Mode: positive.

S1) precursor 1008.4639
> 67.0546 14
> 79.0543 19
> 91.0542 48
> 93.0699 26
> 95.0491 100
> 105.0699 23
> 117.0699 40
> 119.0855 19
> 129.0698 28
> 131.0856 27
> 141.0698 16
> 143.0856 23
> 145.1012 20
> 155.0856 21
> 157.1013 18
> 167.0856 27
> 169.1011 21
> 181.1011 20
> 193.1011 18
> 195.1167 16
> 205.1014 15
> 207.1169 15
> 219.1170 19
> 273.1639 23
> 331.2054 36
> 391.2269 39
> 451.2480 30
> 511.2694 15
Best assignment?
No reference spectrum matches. No confident formula. Fragments with one fitting formula: 169.1011 C13H13+, 157.1013 C12H13+, 155.0856 C12H11+, 145.1012 C11H13+, 143.0856 C11H11+, 141.0698 C11H9+, 131.0856 C10H11+, 129.0698 C10H9+, 119.0855 C9H11+, 117.0699 C9H9+, 105.0699 C8H9+, 93.0699 C7H9+, 91.0542 C7H7+, 79.0543 C6H7+, 67.0546 C5H7+. Eluted at 3.7 min.

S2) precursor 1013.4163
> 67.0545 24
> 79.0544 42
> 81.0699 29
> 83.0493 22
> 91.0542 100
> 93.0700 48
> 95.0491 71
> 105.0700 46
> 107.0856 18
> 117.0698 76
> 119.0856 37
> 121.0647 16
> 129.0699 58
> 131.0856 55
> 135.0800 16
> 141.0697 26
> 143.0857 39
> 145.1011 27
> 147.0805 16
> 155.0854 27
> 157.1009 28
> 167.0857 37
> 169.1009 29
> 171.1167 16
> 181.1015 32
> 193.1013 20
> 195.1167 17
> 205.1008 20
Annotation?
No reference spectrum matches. No confident formula. Fragments with one fitting formula: 171.1167 C13H15+, 169.1009 C13H13+, 157.1009 C12H13+, 155.0854 C12H11+, 145.1011 C11H13+, 143.0857 C11H11+, 141.0697 C11H9+, 131.0856 C10H11+, 129.0699 C10H9+, 119.0856 C9H11+, 117.0698 C9H9+, 107.0856 C8H11+, 105.0700 C8H9+, 93.0700 C7H9+, 91.0542 C7H7+, 83.0493 C5H7O+, 81.0699 C6H9+, 79.0544 C6H7+, 67.0545 C5H7+. Eluted at 3.7 min.

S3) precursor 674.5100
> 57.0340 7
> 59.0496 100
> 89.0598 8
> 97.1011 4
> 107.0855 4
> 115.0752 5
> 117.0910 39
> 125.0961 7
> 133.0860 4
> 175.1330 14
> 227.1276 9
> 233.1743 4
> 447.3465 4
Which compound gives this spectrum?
[M+NH4]+ of C33H68O12, probably PPG (11), CC(O)COC(C)COC(C)COC(C)COC(C)COC(C)COC(C)COC(C)COC(C)COC(C)COC(C)CO. Likely class: Organooxygen compounds. Confidence 0.86. Eluted at 3.7 min.
Possible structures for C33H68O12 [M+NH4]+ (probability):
  PPG (11), CC(O)COC(C)COC(C)COC(C)COC(C)COC(C)COC(C)COC(C)COC(C)COC(C)COC(C)CO (0.86)
  something else (0.14)
Peak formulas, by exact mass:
  57.0340 = C3H5O+
  59.0496 = C3H7O+
  89.0598 = C4H9O2+ (*COC(C)CO)
  97.1011 = C7H13+
  107.0855 = C8H11+
  115.0752 = C6H11O2+
  117.0910 = C6H13O2+
  175.1330 = C9H19O3+
  227.1276 = C12H19O4+
  233.1743 = C12H25O4+

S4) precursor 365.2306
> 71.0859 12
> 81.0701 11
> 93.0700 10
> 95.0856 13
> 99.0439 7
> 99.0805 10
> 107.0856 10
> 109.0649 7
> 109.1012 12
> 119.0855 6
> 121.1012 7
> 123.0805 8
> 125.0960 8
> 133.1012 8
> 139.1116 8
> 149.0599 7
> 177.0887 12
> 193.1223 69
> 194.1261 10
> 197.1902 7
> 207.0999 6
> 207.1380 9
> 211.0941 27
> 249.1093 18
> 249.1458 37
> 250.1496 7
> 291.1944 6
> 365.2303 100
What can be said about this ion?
Tentative composition C21H33O5+. A better scan would help confirm this. Confidence 0.86. Eluted at 3.7 min.
Peak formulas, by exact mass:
  71.0859 = C5H11+
  81.0701 = C6H9+
  93.0700 = C7H9+
  95.0856 = C7H11+
  99.0439 = C5H7O2+
  99.0805 = C6H11O+
  107.0856 = C8H11+
  109.0649 = C7H9O+
  109.1012 = C8H13+
  119.0855 = C9H11+
  139.1116 = C9H15O+
  149.0599 = C9H9O2+
  193.1223 = C12H17O2+ loss of C9H16O3
  197.1902 = C13H25O+ loss of C8H8O4
  207.1380 = C13H19O2+ loss of C8H14O3
  291.1944 = C18H27O3+ loss of C3H6O2
  365.2303 = C21H33O5+ precursor

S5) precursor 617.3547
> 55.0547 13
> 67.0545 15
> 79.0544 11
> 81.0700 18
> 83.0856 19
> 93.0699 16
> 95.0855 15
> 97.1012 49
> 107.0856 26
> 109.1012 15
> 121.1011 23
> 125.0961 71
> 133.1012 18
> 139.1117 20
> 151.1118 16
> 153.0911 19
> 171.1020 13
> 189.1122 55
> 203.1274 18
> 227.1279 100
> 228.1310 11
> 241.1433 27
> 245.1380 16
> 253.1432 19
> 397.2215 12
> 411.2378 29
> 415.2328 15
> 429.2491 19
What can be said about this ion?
Tentative composition C31H53O12+. Eluted at 3.7 min.
Peak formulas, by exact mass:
  55.0547 = C4H7+
  67.0545 = C5H7+
  79.0544 = C6H7+
  81.0700 = C6H9+
  83.0856 = C6H11+
  93.0699 = C7H9+
  95.0855 = C7H11+
  97.1012 = C7H13+
  107.0856 = C8H11+
  109.1012 = C8H13+
  139.1117 = C9H15O+
  151.1118 = C10H15O+
  153.0911 = C9H13O2+
  171.1020 = C9H15O3+
  189.1122 = C9H17O4+
  203.1274 = C10H19O4+
  227.1279 = C12H19O4+
  241.1433 = C13H21O4+
  245.1380 = C12H21O5+
  253.1432 = C14H21O4+
  397.2215 = C21H33O7+
  411.2378 = C22H35O7+
  415.2328 = C21H35O8+
  429.2491 = C22H37O8+ loss of C9H16O4

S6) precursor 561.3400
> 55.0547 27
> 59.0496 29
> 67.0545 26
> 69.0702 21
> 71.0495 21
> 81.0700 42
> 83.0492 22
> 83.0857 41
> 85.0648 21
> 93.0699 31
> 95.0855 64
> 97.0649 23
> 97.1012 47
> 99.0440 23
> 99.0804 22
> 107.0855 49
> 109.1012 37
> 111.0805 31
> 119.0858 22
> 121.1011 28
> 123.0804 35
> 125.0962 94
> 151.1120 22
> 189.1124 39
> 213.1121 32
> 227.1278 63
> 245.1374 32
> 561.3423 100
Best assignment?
Tentative composition C30H50NaO8+. This spectrum alone may not be enough to confirm it. Confidence 0.54. Eluted at 3.7 min.
Peak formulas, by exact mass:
  55.0547 = C4H7+
  59.0496 = C3H7O+
  67.0545 = C5H7+
  69.0702 = C5H9+
  71.0495 = C4H7O+
  81.0700 = C6H9+
  83.0492 = C5H7O+
  83.0857 = C6H11+
  85.0648 = C5H9O+
  93.0699 = C7H9+
  95.0855 = C7H11+
  97.0649 = C6H9O+
  97.1012 = C7H13+
  99.0440 = C5H7O2+
  99.0804 = C6H11O+
  107.0855 = C8H11+
  109.1012 = C8H13+
  111.0805 = C7H11O+
  119.0858 = C9H11+
  151.1120 = C10H15O+
  189.1124 = C9H17O4+
  213.1121 = C11H17O4+
  227.1278 = C12H19O4+
  245.1374 = C12H21O5+
  561.3423 = C30H50NaO8+ precursor

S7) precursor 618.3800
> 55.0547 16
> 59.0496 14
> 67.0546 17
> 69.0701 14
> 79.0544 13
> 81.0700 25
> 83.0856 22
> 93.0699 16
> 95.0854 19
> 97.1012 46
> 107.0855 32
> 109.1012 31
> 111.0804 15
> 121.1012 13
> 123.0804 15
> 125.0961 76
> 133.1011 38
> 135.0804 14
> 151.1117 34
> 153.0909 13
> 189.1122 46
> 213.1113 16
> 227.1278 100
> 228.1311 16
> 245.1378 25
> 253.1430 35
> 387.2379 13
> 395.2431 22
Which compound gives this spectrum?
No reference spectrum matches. Candidate ion formulas, none certain: C38H52NO6+, score 0.18. Fragments with one fitting formula: 109.1012 C8H13+, 107.0855 C8H11+, 97.1012 C7H13+, 95.0854 C7H11+, 93.0699 C7H9+, 83.0856 C6H11+, 81.0700 C6H9+, 79.0544 C6H7+, 69.0701 C5H9+, 67.0546 C5H7+, 59.0496 C3H7O+, 55.0547 C4H7+. Eluted at 3.7 min.

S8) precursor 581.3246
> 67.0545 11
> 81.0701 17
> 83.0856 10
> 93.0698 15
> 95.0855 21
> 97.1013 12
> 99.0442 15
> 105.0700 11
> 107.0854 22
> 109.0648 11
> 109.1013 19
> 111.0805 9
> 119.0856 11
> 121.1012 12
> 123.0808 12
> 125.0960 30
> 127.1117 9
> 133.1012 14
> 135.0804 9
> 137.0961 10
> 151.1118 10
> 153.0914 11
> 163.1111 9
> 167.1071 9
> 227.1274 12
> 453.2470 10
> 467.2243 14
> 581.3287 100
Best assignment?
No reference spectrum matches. Candidate ion formulas, none certain: C38H45O5+, score 0.34; C26H49N2O12+, score 0.08. Fragments with one fitting formula: 119.0856 C9H11+, 111.0805 C7H11O+, 109.1013 C8H13+, 107.0854 C8H11+, 105.0700 C8H9+, 99.0442 C5H7O2+, 97.1013 C7H13+, 95.0855 C7H11+, 93.0698 C7H9+, 83.0856 C6H11+, 81.0701 C6H9+, 67.0545 C5H7+. Eluted at 3.7 min.

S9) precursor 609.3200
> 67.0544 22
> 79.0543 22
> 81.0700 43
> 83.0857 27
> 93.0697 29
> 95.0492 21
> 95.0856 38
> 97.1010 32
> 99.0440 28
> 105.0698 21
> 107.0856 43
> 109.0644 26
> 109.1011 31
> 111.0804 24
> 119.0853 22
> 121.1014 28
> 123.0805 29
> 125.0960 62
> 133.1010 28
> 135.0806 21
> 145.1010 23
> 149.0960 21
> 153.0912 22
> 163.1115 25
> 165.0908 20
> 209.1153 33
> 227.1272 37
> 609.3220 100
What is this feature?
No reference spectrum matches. Candidate ion formulas, none certain: C39H45O6+, score 0.36. Fragments with one fitting formula: 145.1010 C11H13+, 119.0853 C9H11+, 109.1011 C8H13+, 107.0856 C8H11+, 105.0698 C8H9+, 97.1010 C7H13+, 95.0856 C7H11+, 95.0492 C6H7O+, 93.0697 C7H9+, 83.0857 C6H11+, 81.0700 C6H9+, 79.0543 C6H7+, 67.0544 C5H7+. Eluted at 3.8 min.

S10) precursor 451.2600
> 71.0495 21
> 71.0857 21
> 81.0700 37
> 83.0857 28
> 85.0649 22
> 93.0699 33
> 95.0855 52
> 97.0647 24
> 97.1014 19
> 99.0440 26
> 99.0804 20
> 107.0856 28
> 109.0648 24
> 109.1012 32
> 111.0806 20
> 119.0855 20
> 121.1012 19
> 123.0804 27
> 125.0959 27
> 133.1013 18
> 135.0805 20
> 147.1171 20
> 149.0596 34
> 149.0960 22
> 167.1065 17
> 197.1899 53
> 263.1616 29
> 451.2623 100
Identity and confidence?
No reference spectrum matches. Candidate ion formulas, none certain: C27H35N2O4+, score 0.14. Fragments with one fitting formula: 147.1171 C11H15+, 119.0855 C9H11+, 111.0806 C7H11O+, 109.1012 C8H13+, 107.0856 C8H11+, 97.1014 C7H13+, 95.0855 C7H11+, 93.0699 C7H9+, 85.0649 C5H9O+, 83.0857 C6H11+, 81.0700 C6H9+, 71.0857 C5H11+, 71.0495 C4H7O+. Eluted at 3.8 min.

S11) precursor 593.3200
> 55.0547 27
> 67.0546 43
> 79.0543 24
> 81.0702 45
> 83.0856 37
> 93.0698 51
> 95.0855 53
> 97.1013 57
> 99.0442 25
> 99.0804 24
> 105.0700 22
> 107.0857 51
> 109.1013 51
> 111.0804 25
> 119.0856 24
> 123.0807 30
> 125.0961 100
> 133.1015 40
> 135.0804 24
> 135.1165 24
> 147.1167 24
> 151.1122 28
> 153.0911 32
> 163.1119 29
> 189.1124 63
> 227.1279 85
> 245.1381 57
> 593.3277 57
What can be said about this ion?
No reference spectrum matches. No confident formula. Fragments with one fitting formula: 163.1119 C11H15O+, 151.1122 C10H15O+, 147.1167 C11H15+, 135.1165 C10H15+, 119.0856 C9H11+, 109.1013 C8H13+, 107.0857 C8H11+, 105.0700 C8H9+, 99.0442 C5H7O2+, 97.1013 C7H13+, 95.0855 C7H11+, 93.0698 C7H9+, 83.0856 C6H11+, 81.0702 C6H9+, 79.0543 C6H7+, 67.0546 C5H7+, 55.0547 C4H7+. Eluted at 3.8 min.

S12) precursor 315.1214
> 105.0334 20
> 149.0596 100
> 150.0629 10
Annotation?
[M+H]+ of C18H18O5, probably Diethylene glycol dibenzoate, O=C(OCCOCCOC(=O)c1ccccc1)c1ccccc1. Confidence 0.84. Eluted at 3.8 min.
Possible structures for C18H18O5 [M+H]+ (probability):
  Diethylene glycol dibenzoate, O=C(OCCOCCOC(=O)c1ccccc1)c1ccccc1 (0.84)
  something else (0.16)
Peak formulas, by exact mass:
  105.0334 = C7H5O+ benzoyl
  149.0596 = C9H9O2+ (*CCOC(=O)c1ccccc1)

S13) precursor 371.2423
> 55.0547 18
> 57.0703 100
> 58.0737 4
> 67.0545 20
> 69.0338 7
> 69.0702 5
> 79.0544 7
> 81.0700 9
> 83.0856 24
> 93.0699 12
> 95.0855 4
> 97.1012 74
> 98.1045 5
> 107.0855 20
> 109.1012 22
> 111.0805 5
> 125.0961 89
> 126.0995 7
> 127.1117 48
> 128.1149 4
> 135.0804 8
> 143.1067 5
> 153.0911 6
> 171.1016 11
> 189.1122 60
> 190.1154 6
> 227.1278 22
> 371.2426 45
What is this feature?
Tentative composition C20H35O6+. Confidence 0.88. Eluted at 3.8 min.
Peak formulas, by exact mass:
  55.0547 = C4H7+
  57.0703 = C4H9+
  67.0545 = C5H7+
  69.0338 = C4H5O+
  69.0702 = C5H9+
  79.0544 = C6H7+
  81.0700 = C6H9+
  83.0856 = C6H11+
  93.0699 = C7H9+
  95.0855 = C7H11+
  97.1012 = C7H13+
  107.0855 = C8H11+
  109.1012 = C8H13+
  111.0805 = C7H11O+
  127.1117 = C8H15O+
  143.1067 = C8H15O2+
  153.0911 = C9H13O2+
  171.1016 = C9H15O3+
  189.1122 = C9H17O4+ loss of C11H18O2
  227.1278 = C12H19O4+ loss of C8H16O2
  371.2426 = C20H35O6+ precursor

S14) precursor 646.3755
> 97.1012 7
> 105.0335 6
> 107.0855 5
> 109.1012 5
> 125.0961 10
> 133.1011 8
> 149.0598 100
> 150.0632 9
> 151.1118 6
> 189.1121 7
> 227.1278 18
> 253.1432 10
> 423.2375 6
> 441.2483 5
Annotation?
Tentative composition C32H56NO12+. A better scan would help confirm this. Confidence 0.54. Eluted at 3.8 min.
Peak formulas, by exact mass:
  97.1012 = C7H13+
  105.0335 = C7H5O+
  107.0855 = C8H11+
  109.1012 = C8H13+
  149.0598 = C9H9O2+
  151.1118 = C10H15O+
  189.1121 = C9H17O4+
  227.1278 = C12H19O4+
  253.1432 = C14H21O4+
  423.2375 = C23H35O7+
  441.2483 = C23H37O8+

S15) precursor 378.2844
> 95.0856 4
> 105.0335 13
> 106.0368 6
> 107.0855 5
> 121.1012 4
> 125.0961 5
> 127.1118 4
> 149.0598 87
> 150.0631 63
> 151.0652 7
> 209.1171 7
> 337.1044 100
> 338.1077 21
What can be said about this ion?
Ion formula C19H40NO6+; adduct and structure open. A better scan would help confirm this. Much of the strong signal is not assigned to this ion. Eluted at 3.8 min.

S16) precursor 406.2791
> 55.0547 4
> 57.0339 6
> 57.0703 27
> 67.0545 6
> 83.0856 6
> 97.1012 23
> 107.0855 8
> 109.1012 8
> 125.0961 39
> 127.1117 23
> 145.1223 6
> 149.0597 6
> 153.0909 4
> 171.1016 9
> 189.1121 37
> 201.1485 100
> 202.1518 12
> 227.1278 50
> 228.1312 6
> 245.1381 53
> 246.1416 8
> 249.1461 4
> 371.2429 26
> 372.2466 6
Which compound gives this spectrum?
Tentative composition C20H40NO7+. Eluted at 3.8 min.
Peak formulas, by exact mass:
  55.0547 = C4H7+
  57.0339 = C3H5O+
  57.0703 = C4H9+
  67.0545 = C5H7+
  83.0856 = C6H11+
  97.1012 = C7H13+
  107.0855 = C8H11+
  109.1012 = C8H13+
  127.1117 = C8H15O+
  145.1223 = C8H17O2+
  149.0597 = C9H9O2+
  153.0909 = C9H13O2+
  171.1016 = C9H15O3+
  189.1121 = C9H17O4+
  201.1485 = C11H21O3+
  245.1381 = C12H21O5+ loss of C8H19NO2
  371.2429 = C20H35O6+ loss of H2O + NH3

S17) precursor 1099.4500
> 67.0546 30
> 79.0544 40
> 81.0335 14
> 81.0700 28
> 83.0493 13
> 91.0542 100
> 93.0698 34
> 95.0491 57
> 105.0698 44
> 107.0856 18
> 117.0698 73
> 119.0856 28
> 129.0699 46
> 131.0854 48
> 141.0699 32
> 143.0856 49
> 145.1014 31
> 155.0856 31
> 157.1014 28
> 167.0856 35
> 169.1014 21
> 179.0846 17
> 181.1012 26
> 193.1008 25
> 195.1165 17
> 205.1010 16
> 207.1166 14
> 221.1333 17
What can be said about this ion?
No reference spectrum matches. No confident formula. Fragments with one fitting formula: 169.1014 C13H13+, 157.1014 C12H13+, 155.0856 C12H11+, 145.1014 C11H13+, 143.0856 C11H11+, 141.0699 C11H9+, 131.0854 C10H11+, 129.0699 C10H9+, 119.0856 C9H11+, 117.0698 C9H9+, 107.0856 C8H11+, 105.0698 C8H9+, 93.0698 C7H9+, 91.0542 C7H7+, 83.0493 C5H7O+, 81.0700 C6H9+, 79.0544 C6H7+, 67.0546 C5H7+. Eluted at 3.8 min.

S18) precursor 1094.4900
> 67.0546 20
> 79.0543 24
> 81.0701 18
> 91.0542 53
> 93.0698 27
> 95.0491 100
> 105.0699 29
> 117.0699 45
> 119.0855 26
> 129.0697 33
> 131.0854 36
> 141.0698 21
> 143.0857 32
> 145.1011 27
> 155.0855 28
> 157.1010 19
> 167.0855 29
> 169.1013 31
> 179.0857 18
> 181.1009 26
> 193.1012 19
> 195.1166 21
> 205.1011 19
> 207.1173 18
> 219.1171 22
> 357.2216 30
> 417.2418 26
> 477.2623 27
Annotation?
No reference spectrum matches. No confident formula. Fragments with one fitting formula: 169.1013 C13H13+, 157.1010 C12H13+, 155.0855 C12H11+, 145.1011 C11H13+, 143.0857 C11H11+, 141.0698 C11H9+, 131.0854 C10H11+, 129.0697 C10H9+, 119.0855 C9H11+, 117.0699 C9H9+, 105.0699 C8H9+, 93.0698 C7H9+, 91.0542 C7H7+, 81.0701 C6H9+, 79.0543 C6H7+, 67.0546 C5H7+. Eluted at 3.8 min.

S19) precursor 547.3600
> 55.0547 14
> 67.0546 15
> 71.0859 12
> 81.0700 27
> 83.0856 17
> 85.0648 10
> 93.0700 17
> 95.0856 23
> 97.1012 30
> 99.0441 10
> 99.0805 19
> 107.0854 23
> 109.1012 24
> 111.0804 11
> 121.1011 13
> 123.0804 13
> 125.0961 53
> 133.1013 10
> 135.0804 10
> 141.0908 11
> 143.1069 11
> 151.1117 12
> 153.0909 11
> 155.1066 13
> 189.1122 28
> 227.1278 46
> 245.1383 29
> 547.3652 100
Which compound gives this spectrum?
Tentative composition C32H51O7+. This ion alone may not settle the call. Confidence 0.56. Eluted at 3.8 min.
Peak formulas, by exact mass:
  55.0547 = C4H7+
  67.0546 = C5H7+
  71.0859 = C5H11+
  81.0700 = C6H9+
  83.0856 = C6H11+
  85.0648 = C5H9O+
  93.0700 = C7H9+
  95.0856 = C7H11+
  97.1012 = C7H13+
  99.0441 = C5H7O2+
  99.0805 = C6H11O+
  107.0854 = C8H11+
  109.1012 = C8H13+
  111.0804 = C7H11O+
  141.0908 = C8H13O2+
  143.1069 = C8H15O2+
  151.1117 = C10H15O+
  153.0909 = C9H13O2+
  155.1066 = C9H15O2+
  189.1122 = C9H17O4+
  227.1278 = C12H19O4+
  245.1383 = C12H21O5+
  547.3652 = C32H51O7+ precursor

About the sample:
Sample origin: Homo sapiens
Mass spectrometer: Q Exactive
Sample metadata: method: C18 reverse phase, positive ESI, Q Exactive; extract: ethanol-water (9:1); time: day 6; material: oral cavity swab
